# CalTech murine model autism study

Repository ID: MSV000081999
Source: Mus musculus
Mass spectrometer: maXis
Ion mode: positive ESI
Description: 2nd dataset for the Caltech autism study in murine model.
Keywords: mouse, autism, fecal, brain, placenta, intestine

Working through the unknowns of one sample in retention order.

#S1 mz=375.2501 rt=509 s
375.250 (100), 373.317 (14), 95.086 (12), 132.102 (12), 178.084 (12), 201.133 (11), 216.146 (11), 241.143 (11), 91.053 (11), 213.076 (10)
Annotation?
The ion is C21H36NaO4+. Another ion of the same compound would help confirm this.

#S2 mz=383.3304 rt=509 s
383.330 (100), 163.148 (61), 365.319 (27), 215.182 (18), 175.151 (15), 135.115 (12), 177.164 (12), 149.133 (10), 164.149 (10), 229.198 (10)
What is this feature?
The ion is C27H43O+. A better scan would help confirm this.
Peaks: 149.133 = C11H17+; 163.148 = C12H19+; 177.164 = C13H21+; 365.319 = C27H41+ (H2O lost); 383.330 = C27H43O+ precursor

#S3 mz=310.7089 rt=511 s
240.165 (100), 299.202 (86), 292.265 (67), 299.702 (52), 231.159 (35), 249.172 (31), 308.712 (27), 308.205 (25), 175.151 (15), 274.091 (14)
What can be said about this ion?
Formula: undetermined. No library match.

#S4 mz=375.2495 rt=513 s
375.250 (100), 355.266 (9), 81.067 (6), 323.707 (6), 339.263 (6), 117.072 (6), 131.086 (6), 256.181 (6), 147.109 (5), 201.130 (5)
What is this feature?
Best ion formula, uncertain: C21H36NaO4+. Another ion of the same compound would help confirm this.

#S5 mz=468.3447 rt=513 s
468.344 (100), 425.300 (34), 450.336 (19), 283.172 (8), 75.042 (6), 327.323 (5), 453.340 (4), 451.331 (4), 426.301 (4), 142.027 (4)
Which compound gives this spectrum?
A weak lead: LPE O-18:0, C23H50NO6P, [M+H]+.

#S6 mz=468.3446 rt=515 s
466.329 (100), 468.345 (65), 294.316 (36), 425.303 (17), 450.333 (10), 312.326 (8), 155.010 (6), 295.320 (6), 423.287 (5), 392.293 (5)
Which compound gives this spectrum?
The ion is C23H51NO6P+.

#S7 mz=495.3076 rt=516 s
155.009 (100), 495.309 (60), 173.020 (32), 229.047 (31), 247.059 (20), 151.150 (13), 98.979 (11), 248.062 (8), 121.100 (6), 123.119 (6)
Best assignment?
The ion is C24H48O8P+. A better scan would help confirm this.

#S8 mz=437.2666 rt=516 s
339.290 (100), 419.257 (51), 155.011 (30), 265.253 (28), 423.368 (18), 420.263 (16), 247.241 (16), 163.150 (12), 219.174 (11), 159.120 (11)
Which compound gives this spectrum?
Best ion formula, uncertain: C21H42O7P+.

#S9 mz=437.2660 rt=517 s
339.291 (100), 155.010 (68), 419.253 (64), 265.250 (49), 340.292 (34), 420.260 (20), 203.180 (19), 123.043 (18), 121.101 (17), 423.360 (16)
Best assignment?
The ion is C21H42O7P+.

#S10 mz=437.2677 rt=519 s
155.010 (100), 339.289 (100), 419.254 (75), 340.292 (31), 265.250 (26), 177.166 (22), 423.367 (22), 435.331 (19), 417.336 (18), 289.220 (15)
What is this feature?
The ion is C21H42O7P+. A better scan would help confirm this.

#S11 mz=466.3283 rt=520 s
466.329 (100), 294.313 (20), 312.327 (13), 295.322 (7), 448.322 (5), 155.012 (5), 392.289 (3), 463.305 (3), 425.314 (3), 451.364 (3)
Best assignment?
The ion is C23H49NO6P+.

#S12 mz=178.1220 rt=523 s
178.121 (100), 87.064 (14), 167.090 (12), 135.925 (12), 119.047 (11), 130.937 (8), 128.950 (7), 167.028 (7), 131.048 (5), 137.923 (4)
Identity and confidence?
Best ion formula, uncertain: C11H16NO+. A better scan would help confirm this.

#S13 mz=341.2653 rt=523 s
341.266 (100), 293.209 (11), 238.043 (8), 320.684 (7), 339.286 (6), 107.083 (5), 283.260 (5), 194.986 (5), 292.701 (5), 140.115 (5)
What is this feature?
Formula: undetermined. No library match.

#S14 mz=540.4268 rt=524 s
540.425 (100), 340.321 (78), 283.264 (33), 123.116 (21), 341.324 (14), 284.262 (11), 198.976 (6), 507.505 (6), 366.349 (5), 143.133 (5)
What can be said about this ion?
C31H58NO6+; most likely C31H57NO6 as [M+H]+. No structure assigned.
Candidates for C31H57NO6 [M+H]+, with the chance of each: CCCCCCCCCCCCCCCC(=O)OCCN1C(C)(C)CC(OC(=O)CCC(=O)O)CC1(C)C (in silico): 0.23; none of these: 0.77
Peaks: 123.116 = C9H15+; 283.264 = C18H35O2+; 340.321 = C21H42NO2+; 540.425 = C31H58NO6+ precursor

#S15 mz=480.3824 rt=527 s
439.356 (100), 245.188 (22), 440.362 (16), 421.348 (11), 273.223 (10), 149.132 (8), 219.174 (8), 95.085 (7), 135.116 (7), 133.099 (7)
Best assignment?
Best ion formula, uncertain: C32H50NO2+. Another ion of the same compound would help confirm this.
Peaks: 95.085 = C7H11+; 135.116 = C10H15+; 149.132 = C11H17+; 219.174 = C15H23O+; 439.356 = C30H47O2+ (C2H3N lost)

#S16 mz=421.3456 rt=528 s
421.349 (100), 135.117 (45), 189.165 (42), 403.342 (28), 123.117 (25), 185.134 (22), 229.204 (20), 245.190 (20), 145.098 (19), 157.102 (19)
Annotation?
By mass alone: 135.117 C10H15+, 123.117 C9H15+. Formula: undetermined. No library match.

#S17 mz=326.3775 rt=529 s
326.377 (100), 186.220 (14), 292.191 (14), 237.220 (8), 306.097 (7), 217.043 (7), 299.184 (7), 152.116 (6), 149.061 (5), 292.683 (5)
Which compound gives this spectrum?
The ion is C22H48N+.

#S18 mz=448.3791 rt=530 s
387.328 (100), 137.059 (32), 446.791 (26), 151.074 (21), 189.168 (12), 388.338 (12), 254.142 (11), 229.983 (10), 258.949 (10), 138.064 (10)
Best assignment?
Best ion formula, uncertain: C28H50NO3+. A better scan would help confirm this.

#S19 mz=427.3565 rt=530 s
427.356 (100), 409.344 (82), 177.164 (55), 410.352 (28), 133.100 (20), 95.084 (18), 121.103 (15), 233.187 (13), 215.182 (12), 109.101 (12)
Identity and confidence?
The ion is C29H47O2+.

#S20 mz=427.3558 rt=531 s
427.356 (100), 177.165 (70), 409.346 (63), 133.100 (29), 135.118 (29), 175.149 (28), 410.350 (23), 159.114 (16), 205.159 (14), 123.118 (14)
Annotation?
The ion is C29H47O2+.

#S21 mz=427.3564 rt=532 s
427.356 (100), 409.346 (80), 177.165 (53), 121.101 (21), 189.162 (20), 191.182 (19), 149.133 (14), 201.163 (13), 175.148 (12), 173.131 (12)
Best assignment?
Best ion formula, uncertain: C29H47O2+. A better scan would help confirm this.
Candidates for C29H46O2 [M+H]+, with the chance of each: CC(C)=CCCC(C)C1CCC2C3=C(CCC21C)C1(C)CCC(O)C(C)(C=O)C1CC3: 0.15; CC1(C)CCC2(O)CCC3(C)C(=CCC4C5(C)CCC(=O)C(C)(C)C5CCC43C)C2C1: 0.05; CC1C(O)CCC2(C)C1CCC1(C)C2CC=C2C3CC(C)(C)CCC3(C=O)CCC21C: 0.03; none of these: 0.77
Peaks: 121.101 = C9H13+; 175.148 = C13H19+; 201.163 = C15H21+; 409.346 = C29H45O+ (H2O lost); 427.356 = C29H47O2+ precursor

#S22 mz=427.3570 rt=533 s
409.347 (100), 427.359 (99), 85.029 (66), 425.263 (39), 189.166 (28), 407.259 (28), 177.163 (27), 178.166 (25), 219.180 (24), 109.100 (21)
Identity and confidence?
Mass differences fit H2O to 409.347. By mass alone: 85.029 C4H5O2+. Formula: undetermined. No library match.

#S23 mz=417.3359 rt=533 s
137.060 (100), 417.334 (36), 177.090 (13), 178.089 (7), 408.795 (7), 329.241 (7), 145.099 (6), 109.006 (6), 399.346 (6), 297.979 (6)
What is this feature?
C27H45O3+; most likely C27H44O3 as [M+H]+. No structure assigned.
Peaks: 137.060 = C8H9O2+; 177.090 = C11H13O2+; 417.334 = C27H45O3+ precursor

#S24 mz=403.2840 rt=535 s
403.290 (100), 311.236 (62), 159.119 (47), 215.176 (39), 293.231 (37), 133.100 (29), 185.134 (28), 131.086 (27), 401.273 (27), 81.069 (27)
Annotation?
By mass alone: 133.100 C10H13+. Formula: undetermined. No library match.

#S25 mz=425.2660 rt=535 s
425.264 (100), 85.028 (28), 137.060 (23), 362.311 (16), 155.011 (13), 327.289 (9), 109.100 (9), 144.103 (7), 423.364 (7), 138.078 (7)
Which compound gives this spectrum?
Mass differences fit H3PO4 to 327.289. By mass alone: 85.028 C4H5O2+. Formula: undetermined. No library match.

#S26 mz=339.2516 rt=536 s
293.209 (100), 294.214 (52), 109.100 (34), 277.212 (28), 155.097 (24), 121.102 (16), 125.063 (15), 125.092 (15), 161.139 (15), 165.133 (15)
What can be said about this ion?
Best ion formula, uncertain: C20H35O4+. Much of the strong signal is not assigned to this ion.

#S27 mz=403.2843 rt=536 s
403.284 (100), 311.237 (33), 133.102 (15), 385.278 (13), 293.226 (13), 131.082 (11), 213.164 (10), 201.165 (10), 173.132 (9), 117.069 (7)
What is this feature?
Best ion formula, uncertain: C25H39O4+.

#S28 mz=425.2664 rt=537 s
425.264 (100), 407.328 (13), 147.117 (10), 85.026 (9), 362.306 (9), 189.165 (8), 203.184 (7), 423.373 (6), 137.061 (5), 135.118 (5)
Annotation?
Best ion formula, uncertain: C25H38NaO4+. Another ion of the same compound would help confirm this.

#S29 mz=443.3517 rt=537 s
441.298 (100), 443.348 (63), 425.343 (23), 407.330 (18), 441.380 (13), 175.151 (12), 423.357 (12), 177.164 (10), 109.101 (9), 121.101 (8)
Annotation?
Mass differences fit 2 H2O to 407.330. By mass alone: 121.101 C9H13+, 109.101 C8H13+. Formula: undetermined. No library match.

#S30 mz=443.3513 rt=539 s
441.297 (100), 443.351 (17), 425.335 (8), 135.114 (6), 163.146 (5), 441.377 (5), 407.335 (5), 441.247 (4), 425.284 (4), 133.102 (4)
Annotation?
Best ion formula, uncertain: C29H47O3+. Much of the strong signal is not assigned to this ion.

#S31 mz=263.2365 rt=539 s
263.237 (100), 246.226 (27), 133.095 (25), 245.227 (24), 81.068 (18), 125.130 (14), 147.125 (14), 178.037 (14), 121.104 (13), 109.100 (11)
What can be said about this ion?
The ion is C18H31O+. Possibly formed in the source.

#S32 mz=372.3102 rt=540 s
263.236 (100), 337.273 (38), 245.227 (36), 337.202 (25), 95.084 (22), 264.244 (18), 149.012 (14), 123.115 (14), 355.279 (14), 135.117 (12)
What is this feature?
C21H42NO4+; most likely C21H38O4 as [M+NH4]+. No structure assigned. A better scan would help confirm this.
Peaks: 135.117 = C10H15+; 245.227 = C18H29+; 263.236 = C18H31O+; 337.273 = C21H37O3+ (H2O + NH3 lost)

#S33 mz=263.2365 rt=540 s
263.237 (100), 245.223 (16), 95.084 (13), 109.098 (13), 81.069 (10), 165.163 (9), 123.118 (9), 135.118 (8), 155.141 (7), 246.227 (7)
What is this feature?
The ion is C18H31O+. A better scan would help confirm this.

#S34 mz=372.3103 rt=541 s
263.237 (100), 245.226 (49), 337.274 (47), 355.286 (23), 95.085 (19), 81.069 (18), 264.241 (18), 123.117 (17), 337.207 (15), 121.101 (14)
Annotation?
C21H42NO4+; most likely C21H38O4 as [M+NH4]+. No structure assigned.
Peaks: 81.069 = C6H9+; 95.085 = C7H11+; 121.101 = C9H13+; 123.117 = C9H15+; 245.226 = C18H29+; 263.237 = C18H31O+; 337.274 = C21H37O3+ (H2O + NH3 lost)
